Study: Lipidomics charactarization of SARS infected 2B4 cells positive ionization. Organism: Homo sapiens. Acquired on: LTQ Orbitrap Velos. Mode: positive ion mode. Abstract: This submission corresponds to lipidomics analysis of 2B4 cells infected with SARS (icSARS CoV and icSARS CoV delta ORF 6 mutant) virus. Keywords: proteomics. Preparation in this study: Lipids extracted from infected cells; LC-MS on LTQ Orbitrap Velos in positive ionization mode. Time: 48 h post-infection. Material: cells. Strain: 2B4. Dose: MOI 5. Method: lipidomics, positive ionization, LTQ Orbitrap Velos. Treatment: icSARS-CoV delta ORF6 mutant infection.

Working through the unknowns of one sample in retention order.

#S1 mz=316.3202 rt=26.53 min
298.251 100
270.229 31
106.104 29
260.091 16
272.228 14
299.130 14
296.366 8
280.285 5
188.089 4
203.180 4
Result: Ion formula probably C19H42NO2+. Much of the strong signal is not assigned to this ion.

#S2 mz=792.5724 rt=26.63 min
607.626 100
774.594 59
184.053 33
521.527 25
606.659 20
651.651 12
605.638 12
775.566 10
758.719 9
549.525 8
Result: Ion formula probably C42H83NO10P+. Class: Glycerophospholipids.
Fragment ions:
521.527: C35H69O2+
549.525: C36H69O3+

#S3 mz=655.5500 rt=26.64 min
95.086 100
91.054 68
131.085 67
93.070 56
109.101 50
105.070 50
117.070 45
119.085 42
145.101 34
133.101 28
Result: Formula candidates: C39H75O7+, score 0.77. The first would be C39H74O7 as [M+H]+. Assuming C39H75O7+: main product ions: 145.101 C11H13+, 133.101 C10H13+, 131.085 C10H11+, 119.085 C9H11+, 117.070 C9H9+, 109.101 C8H13+, 105.070 C8H9+, 95.086 C7H11+, 93.070 C7H9+, 91.054 C7H7+.

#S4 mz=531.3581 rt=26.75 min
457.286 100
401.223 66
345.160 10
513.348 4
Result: Ion formula probably C32H52O4P+. Another ion of the same compound would help confirm this.
Fragment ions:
345.160: C20H26O3P+
401.223: C24H34O3P+
457.286: C28H42O3P+ (loss of C4H10O)

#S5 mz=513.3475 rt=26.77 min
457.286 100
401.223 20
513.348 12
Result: Ion formula probably C32H50O3P+.
Possible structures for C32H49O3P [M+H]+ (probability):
CC(C)COp1oc2c(C(C)(C)C)cc(C(C)(C)C)cc2c2cc(C(C)(C)C)cc(C(C)(C)C)c2o1 (0.12)
CCCCOp1oc2c(C(C)(C)C)cc(C(C)(C)C)cc2c2cc(C(C)(C)C)cc(C(C)(C)C)c2o1 (in silico) (0.08)
CC(C)COp1oc2c(CC(C)C)cc(CC(C)C)cc2c2cc(CC(C)C)cc(CC(C)C)c2o1 (0.04)
other (0.76)
Fragment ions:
401.223: C24H34O3P+
457.286: C28H42O3P+ (loss of C4H8)
513.348: C32H50O3P+ (precursor)

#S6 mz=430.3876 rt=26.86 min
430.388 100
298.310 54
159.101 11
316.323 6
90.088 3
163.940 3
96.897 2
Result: Ion formula probably C25H52NO4+.
Fragment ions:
159.101: C8H15O3+
298.310: C19H40NO+
430.388: C25H52NO4+ (precursor)

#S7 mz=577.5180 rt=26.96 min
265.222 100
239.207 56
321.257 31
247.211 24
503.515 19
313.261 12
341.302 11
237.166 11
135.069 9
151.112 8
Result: Ion formula C37H69O4+; adduct and structure open. A better scan would help confirm this. Much of the strong signal is not assigned to this ion.

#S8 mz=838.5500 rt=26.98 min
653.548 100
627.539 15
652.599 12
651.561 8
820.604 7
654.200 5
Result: A weak lead: PS 40:6, C46H78NO10P, [M+H]+. What was isolated is the M+2 isotope of that ion.

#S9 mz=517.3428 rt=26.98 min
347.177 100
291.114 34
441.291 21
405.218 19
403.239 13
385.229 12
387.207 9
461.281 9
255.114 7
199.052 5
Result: Ion formula probably C31H50O4P+.
Fragment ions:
199.052: C9H12O3P+
255.114: C13H20O3P+
291.114: C16H20O3P+
347.177: C20H28O3P+
387.207: C23H32O3P+
403.239: C24H36O3P+
405.218: C23H34O4P+
461.281: C27H42O4P+ (loss of C4H8)

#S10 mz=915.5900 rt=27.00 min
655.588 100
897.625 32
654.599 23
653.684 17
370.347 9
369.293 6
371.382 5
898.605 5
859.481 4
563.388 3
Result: A weak lead: PI 40:4, C49H87O13P, [M+H]+. A better scan would help confirm this.
Fragment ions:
655.588: C40H79O6+

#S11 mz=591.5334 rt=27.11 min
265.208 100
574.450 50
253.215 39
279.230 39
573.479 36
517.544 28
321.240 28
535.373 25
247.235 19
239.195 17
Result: Ion formula probably C38H71O4+. A better scan would help confirm this.

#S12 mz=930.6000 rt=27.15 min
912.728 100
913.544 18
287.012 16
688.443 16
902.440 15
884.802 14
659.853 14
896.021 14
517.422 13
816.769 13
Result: Ion formula probably C49H89NO13P+. A better scan would help confirm this. Much of the strong signal is not assigned to this ion.

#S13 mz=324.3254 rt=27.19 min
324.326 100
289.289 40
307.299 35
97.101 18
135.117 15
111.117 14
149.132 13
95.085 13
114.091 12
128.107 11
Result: Likely formula C21H41NO ([M+H]+, ion C21H42NO+).
Fragment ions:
95.085: C7H11+
97.101: C7H13+
111.117: C8H15+
114.091: C6H12NO+
128.107: C7H14NO+
135.117: C10H15+
149.132: C11H17+
289.289: C21H37+ (loss of H2O + NH3)
307.299: C21H39O+ (loss of NH3)
324.326: C21H42NO+ (precursor)

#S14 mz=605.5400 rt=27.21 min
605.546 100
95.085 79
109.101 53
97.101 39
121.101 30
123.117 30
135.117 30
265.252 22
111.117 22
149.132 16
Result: Low-mass fragments fit 149.132 C11H17+, 135.117 C10H15+, 123.117 C9H15+, 121.101 C9H13+, 111.117 C8H15+, 109.101 C8H13+, 97.101 C7H13+, 95.085 C7H11+. Formula candidates: C39H74O2P+, score 0.88.

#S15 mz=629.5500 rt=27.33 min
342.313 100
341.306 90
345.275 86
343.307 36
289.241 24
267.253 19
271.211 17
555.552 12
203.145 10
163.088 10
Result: Ion formula probably C41H73O4+.
Fragment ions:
341.306: C21H41O3+
555.552: C39H71O+ (loss of C2H2O3)

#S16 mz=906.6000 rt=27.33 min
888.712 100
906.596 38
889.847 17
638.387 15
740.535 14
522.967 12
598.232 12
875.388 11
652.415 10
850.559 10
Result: Ion formula probably C47H89NO13P+. Another ion of the same compound would help confirm this. Much of the strong signal is not assigned to this ion.

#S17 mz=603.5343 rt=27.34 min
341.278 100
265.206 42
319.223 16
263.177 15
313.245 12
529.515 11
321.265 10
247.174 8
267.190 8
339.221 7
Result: Ion formula C39H71O4+; adduct and structure open. A better scan would help confirm this. Much of the strong signal is not assigned to this ion.

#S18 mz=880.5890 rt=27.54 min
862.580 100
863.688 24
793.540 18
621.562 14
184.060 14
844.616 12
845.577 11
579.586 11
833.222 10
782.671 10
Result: Ion formula probably C45H87NO13P+.
Fragment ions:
184.060: C8H10NO4+
579.586: C42H75+
621.562: C43H73O2+
845.577: C45H84NO11P+•
862.580: C45H85NO12P+ (loss of H2O)

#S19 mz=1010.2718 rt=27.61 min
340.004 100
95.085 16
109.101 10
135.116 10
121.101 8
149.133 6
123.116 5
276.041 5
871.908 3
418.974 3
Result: Low-mass fragments fit 149.133 C11H17+, 135.116 C10H15+, 121.101 C9H13+, 109.101 C8H13+, 95.085 C7H11+.

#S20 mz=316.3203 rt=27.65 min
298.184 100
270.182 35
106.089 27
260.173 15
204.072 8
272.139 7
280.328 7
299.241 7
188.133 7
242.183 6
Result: Ion formula probably C19H42NO2+. Much of the strong signal is not assigned to this ion.

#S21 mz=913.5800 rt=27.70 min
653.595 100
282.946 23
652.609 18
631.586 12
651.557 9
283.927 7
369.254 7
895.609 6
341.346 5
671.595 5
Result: Likely formula C47H87O13P ([M+Na]+, ion C47H87NaO13P+). A better scan would help confirm this.
Fragment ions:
282.946: C4H5NaO11P+
631.586: C38H79O6+
653.595: C39H83NaO3P+

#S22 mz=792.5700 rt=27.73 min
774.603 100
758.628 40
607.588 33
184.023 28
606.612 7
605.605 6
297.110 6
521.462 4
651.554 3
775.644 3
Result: Ion formula probably C42H83NO10P+. A better scan would help confirm this. Much of the strong signal is not assigned to this ion.

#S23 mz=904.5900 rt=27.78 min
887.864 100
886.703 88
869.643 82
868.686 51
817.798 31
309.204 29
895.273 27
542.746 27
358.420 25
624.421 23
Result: Ion formula probably C47H87NO13P+. A better scan would help confirm this. Much of the strong signal is not assigned to this ion.

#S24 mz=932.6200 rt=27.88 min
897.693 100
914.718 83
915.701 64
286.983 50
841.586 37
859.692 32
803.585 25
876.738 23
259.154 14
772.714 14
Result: Ion formula probably C49H91NO13P+. Much of the strong signal is not assigned to this ion.

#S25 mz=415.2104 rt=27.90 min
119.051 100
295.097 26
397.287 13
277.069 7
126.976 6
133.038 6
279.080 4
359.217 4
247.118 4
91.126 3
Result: Ion formula C24H31O6+; adduct and structure open. A better scan would help confirm this. Much of the strong signal is not assigned to this ion.

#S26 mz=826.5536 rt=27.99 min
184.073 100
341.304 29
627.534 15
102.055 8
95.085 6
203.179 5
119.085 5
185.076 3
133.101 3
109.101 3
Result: Likely formula C45H80NO10P ([M+H]+, ion C45H81NO10P+). A better scan would help confirm this.
Possible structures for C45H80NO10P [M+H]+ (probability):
CCCCCC=CCC=CCC=CCC=CCCCC(=O)OC(COC(=O)CCCCCCCCCCCCCCCCC)COP(=O)(O)OCCNCC(=O)O (0.15)
other (0.85)
Fragment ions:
95.085: C7H11+
102.055: C4H8NO2+
119.085: C9H11+
184.073: C5H15NO4P+
203.179: C15H23+
341.304: C21H41O3+
627.534: C41H71O4+

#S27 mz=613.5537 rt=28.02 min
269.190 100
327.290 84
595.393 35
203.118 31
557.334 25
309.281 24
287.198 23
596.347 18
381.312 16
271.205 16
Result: Ion formula probably C41H73O3+. Another ion of the same compound would help confirm this.

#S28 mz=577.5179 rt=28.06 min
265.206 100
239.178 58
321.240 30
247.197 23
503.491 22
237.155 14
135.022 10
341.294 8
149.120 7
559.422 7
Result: Ion formula probably C37H69O4+. A better scan would help confirm this.

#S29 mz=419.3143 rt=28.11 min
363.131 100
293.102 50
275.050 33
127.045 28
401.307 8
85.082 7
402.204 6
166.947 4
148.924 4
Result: Ion formula C26H43O4+; adduct and structure open. A better scan would help confirm this. Much of the strong signal is not assigned to this ion.

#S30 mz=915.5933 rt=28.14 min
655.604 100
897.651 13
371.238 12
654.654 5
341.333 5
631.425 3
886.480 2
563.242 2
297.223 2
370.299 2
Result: A weak lead: PI 40:4, C49H87O13P, [M+H]+. A better scan would help confirm this.
Fragment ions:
371.238: C27H31O+
655.604: C44H79O3+

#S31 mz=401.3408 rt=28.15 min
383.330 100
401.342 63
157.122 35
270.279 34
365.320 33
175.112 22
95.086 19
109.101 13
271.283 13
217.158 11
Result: Likely formula C27H44O2 ([M+H]+, ion C27H45O2+).
Possible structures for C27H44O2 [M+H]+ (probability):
7-Dehydrocholesterol 5,6-oxide, CC(C)CCCC(C)C1CCC2C3=CC4OC45CC(O)CCC5(C)C3CCC21C (0.16)
CC(C)CCCC(C)C1CCC2C3CC(O)C4=CC(=O)CCC4(C)C3CCC12C (0.12)
7-Oxocholesterol, CC(C)CCCC(C)C1CCC2C3C(=O)C=C4CC(O)CCC4(C)C3CCC12C (0.05)
alfacalcidol, C=C1C(=CC=C2CCCC3(C)C2CCC3C(C)CCCC(C)C)CC(O)CC1O (0.04)
CC(C)CCCC(C)C1CCC2C3C(C=O)=C4CC(O)CCC4(C)C3CCC12C (0.03)
other (0.60)
Fragment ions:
95.086: C7H11+
109.101: C8H13+
157.122: C9H17O2+
175.112: C12H15O+
217.158: C15H21O+
365.320: C27H41+ (loss of 2 H2O)
383.330: C27H43O+ (loss of H2O)
401.342: C27H45O2+ (precursor)

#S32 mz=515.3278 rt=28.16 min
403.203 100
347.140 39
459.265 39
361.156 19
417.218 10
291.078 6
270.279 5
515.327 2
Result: Likely formula C31H47O4P ([M+H]+, ion C31H48O4P+).
Fragment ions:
291.078: C15H16O4P+
347.140: C19H24O4P+
361.156: C20H26O4P+
403.203: C23H32O4P+
417.218: C24H34O4P+ (loss of C7H14)
459.265: C27H40O4P+ (loss of C4H8)
515.327: C31H48O4P+ (precursor)

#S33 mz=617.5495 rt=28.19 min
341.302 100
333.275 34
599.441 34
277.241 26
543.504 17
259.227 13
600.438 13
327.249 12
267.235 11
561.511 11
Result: Ion formula C40H73O4+; adduct and structure open. A better scan would help confirm this.

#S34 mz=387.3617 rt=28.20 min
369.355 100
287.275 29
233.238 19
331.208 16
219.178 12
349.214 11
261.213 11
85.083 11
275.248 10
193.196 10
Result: Ion formula probably C27H47O+.
